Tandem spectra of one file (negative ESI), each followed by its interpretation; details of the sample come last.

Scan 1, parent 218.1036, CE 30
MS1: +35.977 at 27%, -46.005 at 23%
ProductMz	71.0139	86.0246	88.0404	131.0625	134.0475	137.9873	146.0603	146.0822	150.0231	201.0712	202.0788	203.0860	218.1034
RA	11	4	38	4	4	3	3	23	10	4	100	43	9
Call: The ion is C9H16NO5-. Some main peaks are unassigned, so the spectrum may be mixed. RT = 3.1 min

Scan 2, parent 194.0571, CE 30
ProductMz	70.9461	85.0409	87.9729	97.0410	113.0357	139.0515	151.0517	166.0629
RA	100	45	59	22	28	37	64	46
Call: The ion is C8H8N3O3-. Estimated probability 0.95. The spectrum may be mixed. RT = 3.1 min.
Fragment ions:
- 85.0409 C3H5N2O-
- 97.0410 C4H5N2O- loss of C4H3NO2
- 113.0357 C4H5N2O2- loss of C4H3NO
- 139.0515 C6H7N2O2- loss of C2HNO
- 151.0517 C7H7N2O2- loss of HNCO
- 166.0629 C7H8N3O2- loss of CO

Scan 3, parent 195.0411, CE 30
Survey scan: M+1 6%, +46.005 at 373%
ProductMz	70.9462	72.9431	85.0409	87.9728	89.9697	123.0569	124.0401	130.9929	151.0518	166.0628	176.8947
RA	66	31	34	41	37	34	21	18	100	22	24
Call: The ion is C8H7N2O4-. Some main peaks are unassigned, so the spectrum may be mixed. RT = 3.1 min

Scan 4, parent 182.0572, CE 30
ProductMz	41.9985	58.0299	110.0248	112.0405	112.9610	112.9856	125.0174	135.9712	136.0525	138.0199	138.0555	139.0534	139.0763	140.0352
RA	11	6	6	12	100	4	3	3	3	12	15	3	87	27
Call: Tentative composition C7H8N3O3-. Another ion of the same compound would help confirm this. Some main peaks are unassigned, so the spectrum may be mixed. The spectrum may be mixed. RT = 3.1 min

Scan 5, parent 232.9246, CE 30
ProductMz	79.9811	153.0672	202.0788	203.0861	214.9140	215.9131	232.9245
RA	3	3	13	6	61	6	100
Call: Likely inorganic or metal-containing ion. Estimated probability 0.80. RT = 3.1 min

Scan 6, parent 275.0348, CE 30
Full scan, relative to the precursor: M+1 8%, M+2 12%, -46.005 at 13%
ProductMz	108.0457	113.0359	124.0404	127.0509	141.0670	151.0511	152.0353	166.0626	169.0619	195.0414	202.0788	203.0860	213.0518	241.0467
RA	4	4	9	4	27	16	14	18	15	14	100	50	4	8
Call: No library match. No confident formula. Small ions: 169.0619 C7H9N2O3-, 141.0670 C6H9N2O2-, 124.0404 C6H6NO2-. RT = 3.1 min

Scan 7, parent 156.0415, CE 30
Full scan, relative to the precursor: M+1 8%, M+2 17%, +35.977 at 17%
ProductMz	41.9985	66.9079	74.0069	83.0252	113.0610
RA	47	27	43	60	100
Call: Tentative composition C5H6N3O3-. Some main peaks are unassigned, so the spectrum may be mixed. RT = 3.1 min

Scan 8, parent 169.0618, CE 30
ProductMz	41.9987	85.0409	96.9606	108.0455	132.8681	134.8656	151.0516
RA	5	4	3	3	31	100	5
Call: Tentative composition C7H9N2O3-. Some main peaks are unassigned, so the spectrum may be mixed. The spectrum may be mixed. RT = 3.1 min

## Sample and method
Instrument: Thermo Orbitrap Exploris 120
Run details: run type: pooled QC; chromatography: HILIC; ACQUITY UPLC BEH Amide (150 x 2.1 mm, 1.7 μm); material: Tumor cells
Project: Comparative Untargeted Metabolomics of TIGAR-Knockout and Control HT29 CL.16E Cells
